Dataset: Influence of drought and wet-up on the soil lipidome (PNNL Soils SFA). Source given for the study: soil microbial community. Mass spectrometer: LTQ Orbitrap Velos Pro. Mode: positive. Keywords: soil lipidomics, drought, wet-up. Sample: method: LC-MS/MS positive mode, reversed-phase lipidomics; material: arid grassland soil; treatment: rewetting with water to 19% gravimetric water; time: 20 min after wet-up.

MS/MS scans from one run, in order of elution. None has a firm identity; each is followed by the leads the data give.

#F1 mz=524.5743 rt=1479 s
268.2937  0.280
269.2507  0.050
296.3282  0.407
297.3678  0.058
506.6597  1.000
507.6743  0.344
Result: Tentative composition C35H74NO+. A better scan would help confirm this.

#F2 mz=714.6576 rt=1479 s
95.0849  0.066 [C7H11+]
97.1006  0.037
109.1007  0.050 [C8H13+]
121.1008  0.030
123.1165  0.033
252.2679  0.162 [C17H34N+]
264.2676  0.457 [C18H34N+]
265.2516  0.225 [C18H33O+]
278.2831  0.035
282.2782  1.000 [C18H36NO+]
296.2938  0.094 [C19H38NO+]
300.2886  0.333 [C18H38NO2+]
314.3044  0.037
318.2989  0.053 [C18H40NO3+]
340.2829  0.066 [C20H38NO3+]
378.3721  0.043 [C25H48NO+]
379.3553  0.037
438.3928  0.028
642.6174  0.044 [C43H80NO2+ loss of H8O4]
660.6270  0.255 [C43H82NO3+ loss of 3 H2O]
678.6368  0.435 [C43H84NO4+ loss of 2 H2O]
696.6481  0.564 [C43H86NO5+ loss of H2O]
Result: A weak lead: Cer 43:0;O5, C43H87NO6, [M+H]+. (p = 0.59)

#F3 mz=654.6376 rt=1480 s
95.0849  0.025
109.1008  0.025
252.2679  0.043 [C17H34N+]
264.2677  0.365 [C18H34N+]
265.2517  0.134 [C18H33O+]
282.2783  0.568 [C18H36NO+]
300.2887  0.576 [C18H38NO2+]
318.2991  0.231 [C18H40NO3+]
354.3722  0.169 [C23H48NO+]
618.6167  0.206 [C41H80NO2+ loss of 2 H2O]
636.6270  1.000 [C41H82NO3+ loss of H2O]
654.6350  0.032 [C41H84NO4+ precursor]
Result: Probably Cer 41:0;O3, C41H83NO4, as [M+H]+. (p = 0.78)

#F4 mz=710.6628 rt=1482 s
95.0851  0.038
97.1006  0.023
109.1008  0.031
252.2682  0.104 [C17H34N+]
264.2679  0.432 [C18H34N+]
265.2519  0.196 [C18H33O+]
270.2786  0.030
280.2626  0.022
282.2785  1.000 [C18H36NO+]
300.2889  0.470 [C18H38NO2+]
318.2994  0.060 [C18H40NO3+]
392.3883  0.021
406.4029  0.021
410.3984  0.022
434.3986  0.027
452.4089  0.064 [C28H54NO3+]
470.4569  0.026
656.6328  0.065 [C44H82NO2+ loss of 3 H2O]
674.6426  0.359 [C44H84NO3+ loss of 2 H2O]
692.6535  0.878 [C44H86NO4+ loss of H2O]
Result: A weak lead: Cer 44:1;O4, C44H87NO5, [M+H]+. (p = 0.58)

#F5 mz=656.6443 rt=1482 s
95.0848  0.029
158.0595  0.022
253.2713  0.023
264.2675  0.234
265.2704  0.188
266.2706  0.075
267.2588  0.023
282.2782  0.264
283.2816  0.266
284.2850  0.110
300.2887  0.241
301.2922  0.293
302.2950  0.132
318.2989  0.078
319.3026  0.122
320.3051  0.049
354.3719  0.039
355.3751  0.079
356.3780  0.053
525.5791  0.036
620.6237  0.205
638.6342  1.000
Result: Tentative composition C41H84NO4+. The selected precursor is its M+2 isotope peak.

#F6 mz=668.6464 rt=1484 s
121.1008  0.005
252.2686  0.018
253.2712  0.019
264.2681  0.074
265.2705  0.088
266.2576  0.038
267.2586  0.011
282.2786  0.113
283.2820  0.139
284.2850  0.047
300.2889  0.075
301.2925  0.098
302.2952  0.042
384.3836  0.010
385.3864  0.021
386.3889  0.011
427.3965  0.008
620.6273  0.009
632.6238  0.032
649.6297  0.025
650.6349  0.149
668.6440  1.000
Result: Losses from the precursor: H2O to 650.6349, 2 H2O to 632.6238. No confident formula. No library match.

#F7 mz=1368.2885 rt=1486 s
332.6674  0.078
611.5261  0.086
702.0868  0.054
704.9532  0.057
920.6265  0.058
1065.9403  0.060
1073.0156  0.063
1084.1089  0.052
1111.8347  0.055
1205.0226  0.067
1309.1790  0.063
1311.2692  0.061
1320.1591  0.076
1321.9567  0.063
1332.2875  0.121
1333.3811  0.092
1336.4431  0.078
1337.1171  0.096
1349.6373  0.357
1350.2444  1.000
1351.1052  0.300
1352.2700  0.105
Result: The ion is C84H171N2O10+. Another ion of the same compound would help confirm this. Some main peaks are unassigned, so the spectrum may be mixed.

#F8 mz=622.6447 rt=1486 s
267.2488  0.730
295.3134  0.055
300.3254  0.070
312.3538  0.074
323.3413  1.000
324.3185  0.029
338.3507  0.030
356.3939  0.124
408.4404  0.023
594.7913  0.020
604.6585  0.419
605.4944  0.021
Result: Tentative composition C41H84NO2+. A better scan would help confirm this. Some main peaks are unassigned, so the spectrum may be mixed.

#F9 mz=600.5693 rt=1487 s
121.0643  1.000 [C8H9O+]
138.0910  0.664 [C8H12NO+]
600.5663  0.628 [C40H74NO2+ precursor]
Result: [M+H]+ of C40H73NO2; a weak lead is N-[2-(4-hydroxyphenyl)ethyl]dotriacontanamide, CCCCCCCCCCCCCCCCCCCCCCCCCCCCCCCC(=O)NCCc1ccc(O)cc1 or something close to it. Class: Phenols. (p = 0.60).
Ranked candidates for C40H73NO2 [M+H]+: N-[2-(4-hydroxyphenyl)ethyl]dotriacontanamide, CCCCCCCCCCCCCCCCCCCCCCCCCCCCCCCC(=O)NCCc1ccc(O)cc1: 0.60; other: 0.40

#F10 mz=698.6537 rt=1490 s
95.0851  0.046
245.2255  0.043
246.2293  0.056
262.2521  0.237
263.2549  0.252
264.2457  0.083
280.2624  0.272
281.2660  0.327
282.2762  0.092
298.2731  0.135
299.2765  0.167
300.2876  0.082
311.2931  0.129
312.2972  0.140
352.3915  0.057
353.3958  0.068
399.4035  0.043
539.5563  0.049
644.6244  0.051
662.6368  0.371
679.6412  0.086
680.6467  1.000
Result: Tentative composition C43H86NO5+. The selected precursor is its M+2 isotope peak.

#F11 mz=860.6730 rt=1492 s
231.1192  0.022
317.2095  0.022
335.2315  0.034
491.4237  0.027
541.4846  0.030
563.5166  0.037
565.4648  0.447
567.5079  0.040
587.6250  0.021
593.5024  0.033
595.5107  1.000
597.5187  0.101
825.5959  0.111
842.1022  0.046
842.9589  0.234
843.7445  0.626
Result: Tentative composition C55H90NO6+.

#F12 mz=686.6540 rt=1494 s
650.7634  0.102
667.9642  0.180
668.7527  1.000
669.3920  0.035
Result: The ion is C42H86NO5+. The selected precursor is its M+2 isotope peak.

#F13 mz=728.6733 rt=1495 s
95.0850  0.097 [C7H11+]
97.1006  0.061 [C7H13+]
109.1008  0.080 [C8H13+]
121.1008  0.055 [C9H13+]
123.1164  0.049 [C9H15+]
252.2681  0.115 [C17H34N+]
264.2678  0.304 [C18H34N+]
265.2517  0.159 [C18H33O+]
280.2990  0.151 [C19H38N+]
282.2784  0.708 [C18H36NO+]
292.2993  0.448 [C20H38N+]
293.2832  0.222 [C20H37O+]
300.2888  0.267 [C18H38NO2+]
310.3097  1.000 [C20H40NO+]
328.3200  0.355 [C20H42NO2+]
340.2830  0.051 [C20H38NO3+]
346.3306  0.050 [C20H44NO3+]
368.3148  0.067 [C22H42NO3+]
656.6321  0.071 [C44H82NO2+ loss of H8O4]
674.6426  0.403 [C44H84NO3+ loss of 3 H2O]
692.6539  0.717 [C44H86NO4+ loss of 2 H2O]
710.6638  0.926 [C44H88NO5+ loss of H2O]
Result: A weak lead: Cer 44:0;O5, C44H89NO6, [M+H]+. (p = 0.56)

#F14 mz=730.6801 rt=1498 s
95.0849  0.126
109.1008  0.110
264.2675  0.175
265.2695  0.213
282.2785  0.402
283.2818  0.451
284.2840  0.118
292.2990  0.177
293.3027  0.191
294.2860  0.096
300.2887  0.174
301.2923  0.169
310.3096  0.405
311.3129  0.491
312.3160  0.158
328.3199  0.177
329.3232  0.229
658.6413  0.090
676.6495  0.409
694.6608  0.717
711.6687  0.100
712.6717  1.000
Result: Tentative composition C44H90NO6+. The selected precursor is its M+2 isotope peak.

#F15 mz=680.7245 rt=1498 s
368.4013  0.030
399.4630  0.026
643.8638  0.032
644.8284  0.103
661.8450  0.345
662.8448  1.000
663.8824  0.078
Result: Likely inorganic or metal-containing ion. (p = 0.80)

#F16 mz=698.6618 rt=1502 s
262.2525  0.023
264.2687  0.033
266.2838  0.021
278.2838  0.085 [C19H36N+]
279.2676  0.033
280.2626  0.032
281.2654  0.027
282.2786  0.103 [C18H36NO+]
296.2939  0.247 [C19H38NO+]
300.2889  0.047 [C18H38NO2+]
310.3092  0.022
314.3045  0.097 [C19H40NO2+]
332.3145  0.020
380.3877  0.037
384.3835  0.032
398.3991  0.028
525.5432  0.029
644.6326  0.050 [C43H82NO2+ loss of 3 H2O]
662.6422  0.251 [C43H84NO3+ loss of 2 H2O]
679.6346  0.031
680.6529  1.000 [C43H86NO4+ loss of H2O]
Result: A weak lead: Cer 43:0;O4, C43H87NO5, [M+H]+. (p = 0.68)

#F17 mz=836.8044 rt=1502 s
93.0694  0.096 [C7H9+]
95.0851  0.159 [C7H11+]
107.0852  0.076 [C8H11+]
109.1008  0.129 [C8H13+]
121.1009  0.234 [C9H13+]
123.1165  0.078 [C9H15+]
133.1008  0.073 [C10H13+]
135.1165  0.120 [C10H15+]
147.1167  0.062 [C11H15+]
262.2522  0.334 [C18H32N+]
266.2838  0.334 [C18H36N+]
284.2943  0.580 [C18H38NO+]
302.3048  0.122 [C18H40NO2+]
312.3252  0.082 [C20H42NO+]
506.5280  0.076 [C34H68NO+]
539.4081  0.085
541.4255  0.135
567.4406  0.113
569.4553  0.308
782.7742  0.212 [C53H100NO2+ loss of 3 H2O]
800.7845  1.000 [C53H102NO3+ loss of 2 H2O]
818.7949  0.871 [C53H104NO4+ loss of H2O]
Result: Probably Cer 53:1;O4, C53H105NO5, as [M+H]+. (p = 0.86)

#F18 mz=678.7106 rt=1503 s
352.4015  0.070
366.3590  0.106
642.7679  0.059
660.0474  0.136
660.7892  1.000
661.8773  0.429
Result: Likely inorganic or metal-containing ion. (p = 0.65)

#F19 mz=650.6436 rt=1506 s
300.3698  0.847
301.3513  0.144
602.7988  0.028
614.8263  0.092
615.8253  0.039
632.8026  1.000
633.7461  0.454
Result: The ion is C42H84NO3+. A better scan would help confirm this. Some main peaks are unassigned, so the spectrum may be mixed.

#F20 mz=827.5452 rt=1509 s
503.2428  0.502 [C32H31N4O2+]
521.2533  0.284 [C32H33N4O3+]
548.2403  0.036
549.2477  1.000 [C33H33N4O4+]
799.5500  0.060 [C52H71N4O3+ loss of CO]
Result: Tentative composition C53H71N4O4+. (p = 0.66).
Ranked candidates for C53H70N4O4 [M+H]+: C=Cc1c(C)c2cc3nc(c4c5[nH]c(cc6nc(cc1[nH]2)C(C)=C6CC)c(C)c5C(=O)C4=O)C(CCC(=O)OCC=C(C)CCCC(C)CCCC(C)CCCC(C)C)C3C (in silico): 0.08; C=Cc1c(C)c2cc3nc(c4c5[nH]c(cc6nc(cc1[nH]2)C(C=O)=C6CC)c(C)c5C(=O)C4)C(CCC(=O)OCC=C(C)CCCC(C)CCCC(C)CCCC(C)C)C3C (in silico): 0.07; other: 0.85

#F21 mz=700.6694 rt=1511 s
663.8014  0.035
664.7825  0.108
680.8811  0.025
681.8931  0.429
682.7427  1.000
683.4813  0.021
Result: The ion is C43H88NO5+. The selected precursor is its M+2 isotope peak.

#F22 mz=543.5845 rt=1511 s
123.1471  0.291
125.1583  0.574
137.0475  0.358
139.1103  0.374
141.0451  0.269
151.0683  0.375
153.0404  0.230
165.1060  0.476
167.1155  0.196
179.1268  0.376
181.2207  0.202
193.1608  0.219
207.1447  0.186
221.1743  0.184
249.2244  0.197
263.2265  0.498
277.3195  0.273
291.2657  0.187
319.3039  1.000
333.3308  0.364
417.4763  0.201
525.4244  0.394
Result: Tentative composition C39H75+. A better scan would help confirm this. Some main peaks are unassigned, so the spectrum may be mixed.
